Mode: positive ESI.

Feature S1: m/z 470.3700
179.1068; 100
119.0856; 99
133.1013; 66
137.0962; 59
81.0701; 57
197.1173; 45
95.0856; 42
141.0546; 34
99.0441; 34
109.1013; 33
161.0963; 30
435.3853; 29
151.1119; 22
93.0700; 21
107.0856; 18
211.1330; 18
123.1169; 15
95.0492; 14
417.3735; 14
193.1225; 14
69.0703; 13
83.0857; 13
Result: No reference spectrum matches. Formula: undetermined. By mass alone: 123.1169 C9H15+, 119.0856 C9H11+, 109.1013 C8H13+, 107.0856 C8H11+, 95.0856 C7H11+, 93.0700 C7H9+, 83.0857 C6H11+, 81.0701 C6H9+, 69.0703 C5H9+. Retention 5.9 min.

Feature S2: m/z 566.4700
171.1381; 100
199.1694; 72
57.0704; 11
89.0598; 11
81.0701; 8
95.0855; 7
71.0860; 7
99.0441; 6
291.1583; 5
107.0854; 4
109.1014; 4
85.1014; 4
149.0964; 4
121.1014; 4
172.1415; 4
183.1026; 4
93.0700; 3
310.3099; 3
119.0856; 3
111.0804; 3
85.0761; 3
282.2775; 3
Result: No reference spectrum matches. Formula: undetermined. By mass alone: 95.0855 C7H11+, 89.0598 C4H9O2+, 81.0701 C6H9+, 71.0860 C5H11+, 57.0704 C4H9+. Retention 5.9 min.

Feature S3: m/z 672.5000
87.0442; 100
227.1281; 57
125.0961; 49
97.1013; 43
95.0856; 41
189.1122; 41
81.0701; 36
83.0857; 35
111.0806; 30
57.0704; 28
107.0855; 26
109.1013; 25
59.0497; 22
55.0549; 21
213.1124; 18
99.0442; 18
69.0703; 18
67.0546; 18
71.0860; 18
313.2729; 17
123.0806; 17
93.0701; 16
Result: Ion formula probably C37H70NO9+. Retention 5.9 min.
Annotated peaks: 55.0549 C4H7+ | 57.0704 C4H9+ | 59.0497 C3H7O+ | 67.0546 C5H7+ | 69.0703 C5H9+ | 71.0860 C5H11+ | 81.0701 C6H9+ | 83.0857 C6H11+ | 87.0442 C4H7O2+ | 93.0701 C7H9+ | 95.0856 C7H11+ | 97.1013 C7H13+ | 99.0442 C5H7O2+ | 107.0855 C8H11+ | 109.1013 C8H13+ | 111.0806 C7H11O+ | 189.1122 C9H17O4+ | 213.1124 C11H17O4+ | 227.1281 C12H19O4+ | 313.2729 C19H37O3+

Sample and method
Source: Homo sapiens
Mass spectrometer: Q Exactive
Clinical group: healthy
Method: C18 positive ESI, Q Exactive
Extract: ethanol-water (9:1)
Material: vagina
Project: Amerindians UrbanizationGradient
